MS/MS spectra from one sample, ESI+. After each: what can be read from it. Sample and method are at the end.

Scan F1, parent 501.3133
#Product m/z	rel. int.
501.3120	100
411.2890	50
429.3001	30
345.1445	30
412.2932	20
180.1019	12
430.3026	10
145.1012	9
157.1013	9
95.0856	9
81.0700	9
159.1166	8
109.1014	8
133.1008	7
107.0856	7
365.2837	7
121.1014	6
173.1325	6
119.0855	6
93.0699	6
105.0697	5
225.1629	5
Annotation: Low-mass fragments fit 173.1325 C13H17+, 159.1166 C12H15+, 157.1013 C12H13+, 145.1012 C11H13+, 119.0855 C9H11+, 109.1014 C8H13+, 107.0856 C8H11+, 105.0697 C8H9+, 95.0856 C7H11+, 93.0699 C7H9+, 81.0700 C6H9+. RT = 220 s

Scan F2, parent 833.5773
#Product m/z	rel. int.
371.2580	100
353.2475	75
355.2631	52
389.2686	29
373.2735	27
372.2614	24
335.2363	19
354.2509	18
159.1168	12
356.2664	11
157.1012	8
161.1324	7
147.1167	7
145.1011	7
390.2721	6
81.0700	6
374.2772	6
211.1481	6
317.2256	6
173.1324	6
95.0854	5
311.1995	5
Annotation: Low-mass fragments fit 173.1324 C13H17+, 161.1324 C12H17+, 159.1168 C12H15+, 157.1012 C12H13+, 147.1167 C11H15+, 145.1011 C11H13+, 95.0854 C7H11+, 81.0700 C6H9+. RT = 221 s

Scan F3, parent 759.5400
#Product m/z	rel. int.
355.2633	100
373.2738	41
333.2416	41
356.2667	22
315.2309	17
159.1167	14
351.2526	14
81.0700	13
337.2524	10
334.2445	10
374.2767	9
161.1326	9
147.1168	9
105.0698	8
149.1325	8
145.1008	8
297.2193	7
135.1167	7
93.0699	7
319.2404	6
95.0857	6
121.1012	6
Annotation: Low-mass fragments fit 161.1326 C12H17+, 159.1167 C12H15+, 149.1325 C11H17+, 147.1168 C11H15+, 145.1008 C11H13+, 135.1167 C10H15+, 105.0698 C8H9+, 95.0857 C7H11+, 93.0699 C7H9+, 81.0700 C6H9+. RT = 224 s

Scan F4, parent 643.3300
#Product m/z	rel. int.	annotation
210.1124	100	C11H16NO3+
335.1962	55	C18H27N2O4+
180.1018	52	C10H14NO2+
150.0913	50	C9H12NO+
126.0913	38	C7H12NO+
206.0812	32	C11H12NO3+
275.1747	31	C16H23N2O2+
303.1703	29	C17H23N2O3+
162.0911	23	C10H12NO+
168.1019	21	C9H14NO2+
319.1638	18	C17H23N2O4+
194.1176	18	C11H16NO2+
166.0864	17	C9H12NO2+
83.0856	16	C6H11+
211.1163	12
182.0809	11	C9H12NO3+
333.1280	11
500.2366	11	C26H34N3O7+ (C7H13NO2 lost)
309.1808	11	C16H25N2O4+
336.1996	11
108.0808	11	C7H10N+
287.1378	11	C16H19N2O3+
Annotation: Tentative composition C33H47N4O9+. This scan alone may not settle the call. RT = 219 s

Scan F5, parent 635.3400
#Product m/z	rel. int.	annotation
331.1625	100
202.0837	47	C10H13NNaO2+
148.0733	19	C7H11NNaO+
206.0788	18	C9H13NNaO3+
332.1657	18
327.1675	16
204.0632	13	C9H11NNaO3+
203.0873	5
328.1703	3
Annotation: Tentative composition C33H48N4NaO7+. Another ion of the same compound would help confirm this. RT = 221 s

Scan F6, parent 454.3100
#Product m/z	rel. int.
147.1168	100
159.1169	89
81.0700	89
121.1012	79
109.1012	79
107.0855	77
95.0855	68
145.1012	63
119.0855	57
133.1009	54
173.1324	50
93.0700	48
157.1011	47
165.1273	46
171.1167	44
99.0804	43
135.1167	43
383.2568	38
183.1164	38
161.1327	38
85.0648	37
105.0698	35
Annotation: Formula candidates: C32H40NO+ 0.66. If right, neutral C32H39NO, [M+H]+. If C32H40NO+: peaks explained: 183.1164 C14H15+, 173.1324 C13H17+, 171.1167 C13H15+, 165.1273 C11H17O+, 161.1327 C12H17+, 159.1169 C12H15+, 157.1011 C12H13+, 147.1168 C11H15+, 145.1012 C11H13+, 135.1167 C10H15+, 119.0855 C9H11+, 109.1012 C8H13+, 107.0855 C8H11+, 105.0698 C8H9+, 99.0804 C6H11O+, 95.0855 C7H11+, 93.0700 C7H9+, 85.0648 C5H9O+, 81.0700 C6H9+. RT = 219 s

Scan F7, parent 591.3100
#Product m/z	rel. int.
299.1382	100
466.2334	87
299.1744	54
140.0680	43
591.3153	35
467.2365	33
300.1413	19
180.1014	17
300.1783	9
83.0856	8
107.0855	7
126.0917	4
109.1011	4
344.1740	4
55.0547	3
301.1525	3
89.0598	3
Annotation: Low-mass fragments fit 107.0855 C8H11+, 83.0856 C6H11+. RT = 224 s

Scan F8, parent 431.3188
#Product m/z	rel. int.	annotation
413.3083	100
95.0855	79	C7H11+
109.1011	74	C8H13+
81.0700	69	C6H9+
288.1208	68
107.0855	67	C8H11+
159.1169	65	C12H15+
146.0271	65
395.2976	58
121.1011	57
145.1010	54	C11H13+
431.3165	51	C27H43O4+ (precursor)
180.1020	49
147.1167	48	C11H15+
93.0698	47	C7H9+
119.0854	46	C9H11+
133.1010	40
135.1168	40	C10H15+
171.1166	39	C13H15+
161.1325	38	C12H17+
157.1011	37	C12H13+
105.0699	36	C8H9+
Annotation: Ion formula C27H43O4+; adduct and structure open. Likely class: Steroids and steroid derivatives. RT = 224 s

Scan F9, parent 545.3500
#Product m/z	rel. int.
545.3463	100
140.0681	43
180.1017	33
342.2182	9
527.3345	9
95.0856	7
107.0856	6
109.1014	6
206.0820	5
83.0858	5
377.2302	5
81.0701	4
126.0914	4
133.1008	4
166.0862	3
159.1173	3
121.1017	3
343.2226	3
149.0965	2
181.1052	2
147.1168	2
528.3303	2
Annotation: Low-mass fragments fit 159.1173 C12H15+, 149.0965 C10H13O+, 147.1168 C11H15+, 109.1014 C8H13+, 107.0856 C8H11+, 95.0856 C7H11+, 83.0858 C6H11+, 81.0701 C6H9+. RT = 224 s

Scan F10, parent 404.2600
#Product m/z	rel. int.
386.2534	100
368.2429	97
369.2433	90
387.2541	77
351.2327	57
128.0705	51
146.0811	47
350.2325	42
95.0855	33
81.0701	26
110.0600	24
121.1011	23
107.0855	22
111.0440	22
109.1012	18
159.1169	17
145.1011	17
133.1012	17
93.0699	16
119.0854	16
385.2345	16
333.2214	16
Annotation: Low-mass fragments fit 159.1169 C12H15+, 146.0811 C6H12NO3+, 145.1011 C11H13+, 119.0854 C9H11+, 109.1012 C8H13+, 107.0855 C8H11+, 95.0855 C7H11+, 93.0699 C7H9+, 81.0701 C6H9+. RT = 220 s

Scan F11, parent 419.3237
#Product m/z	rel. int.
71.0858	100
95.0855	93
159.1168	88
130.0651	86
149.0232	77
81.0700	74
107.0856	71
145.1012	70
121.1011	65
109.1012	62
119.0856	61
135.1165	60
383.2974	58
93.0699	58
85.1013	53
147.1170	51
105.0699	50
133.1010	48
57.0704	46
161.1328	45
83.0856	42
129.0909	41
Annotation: Low-mass fragments fit 161.1328 C12H17+, 159.1168 C12H15+, 147.1170 C11H15+, 145.1012 C11H13+, 135.1165 C10H15+, 130.0651 C9H8N+, 119.0856 C9H11+, 109.1012 C8H13+, 107.0856 C8H11+, 105.0699 C8H9+, 95.0855 C7H11+, 93.0699 C7H9+, 85.1013 C6H13+, 83.0856 C6H11+, 81.0700 C6H9+, 71.0858 C5H11+, 57.0704 C4H9+. Often a marker: 130.0651 (indole methylene); isomers are possible. RT = 225 s

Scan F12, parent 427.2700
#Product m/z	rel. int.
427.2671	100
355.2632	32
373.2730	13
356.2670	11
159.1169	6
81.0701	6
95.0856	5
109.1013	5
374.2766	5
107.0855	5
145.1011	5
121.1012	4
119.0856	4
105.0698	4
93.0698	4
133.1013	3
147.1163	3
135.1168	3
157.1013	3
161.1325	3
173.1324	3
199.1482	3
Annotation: Low-mass fragments fit 173.1324 C13H17+, 161.1325 C12H17+, 159.1169 C12H15+, 157.1013 C12H13+, 147.1163 C11H15+, 145.1011 C11H13+, 135.1168 C10H15+, 119.0856 C9H11+, 109.1013 C8H13+, 107.0855 C8H11+, 105.0698 C8H9+, 95.0856 C7H11+, 93.0698 C7H9+, 81.0701 C6H9+. RT = 220 s

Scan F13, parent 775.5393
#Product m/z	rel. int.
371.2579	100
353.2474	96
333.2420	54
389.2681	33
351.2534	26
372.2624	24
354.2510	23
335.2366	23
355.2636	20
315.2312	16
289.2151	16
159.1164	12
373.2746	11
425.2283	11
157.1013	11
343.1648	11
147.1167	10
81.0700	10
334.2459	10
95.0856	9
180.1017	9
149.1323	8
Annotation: Low-mass fragments fit 159.1164 C12H15+, 157.1013 C12H13+, 149.1323 C11H17+, 147.1167 C11H15+, 95.0856 C7H11+, 81.0700 C6H9+. RT = 223 s

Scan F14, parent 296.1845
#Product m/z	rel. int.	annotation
261.1481	100	C16H21O3+ (H2O + NH3 lost)
243.1378	24	C16H19O2+ (2 H2O + NH3 lost)
262.1515	20
135.0803	16	C9H11O+ (C7H15NO3 lost)
99.0440	11	C5H7O2+ (C11H19NO2 lost)
215.1431	7	C15H19O+ (CH7NO3 lost)
147.0803	6	C10H11O+ (C6H15NO3 lost)
244.1412	4
133.1011	4
231.1378	4
129.0697	4
249.1482	3
Annotation: Tentative composition C16H26NO4+. RT = 222 s

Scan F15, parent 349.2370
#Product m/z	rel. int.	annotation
349.2375	100	C21H33O4+ (precursor)
313.2151	64	C21H29O2+ (2 H2O lost)
331.2259	63	C21H31O3+ (H2O lost)
147.1167	58	C11H15+
295.2048	42	C21H27O+ (3 H2O lost)
107.0855	38	C8H11+
105.0698	34	C8H9+
257.1896	32	C18H25O+ (C3H8O3 lost)
95.0855	32	C7H11+
145.1011	29	C11H13+
159.1169	28	C12H15+ (C9H18O4 lost)
81.0700	28	C6H9+
171.1167	27	C13H15+ (C8H18O4 lost)
131.0855	25	C10H11+
133.1011	25
253.1948	24	C19H25+ (C2H8O4 lost)
121.1011	23
93.0699	22	C7H9+
119.0854	21	C9H11+
109.1011	21	C8H13+
271.2055	21	C19H27O+ (C2H6O3 lost)
173.1325	19	C13H17+ (C8H16O4 lost)
Annotation: Tentatively Alfadolone, CC12CC(=O)C3C(CCC4CC(O)CCC43C)C1CCC2C(=O)CO or a related isomer (C21H32O4, [M+H]+). RT = 220 s.
Chance of each structure for C21H32O4 [M+H]+: Alfadolone, CC12CC(=O)C3C(CCC4CC(O)CCC43C)C1CCC2C(=O)CO 46%; CC(=O)C1(O)CCC2C3CCC4CC(O)CCC4(C)C3C(=O)CC21C 20%; CC(=O)C1CCC2C3CCC4CC(O)C(O)CC4(C)C3C(=O)CC12C 7%; something else 27%

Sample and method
Sample origin: Rattus norvegicus
Instrument: Q Exactive
Material: feces
Data set: ONR RatStudy
MassIVE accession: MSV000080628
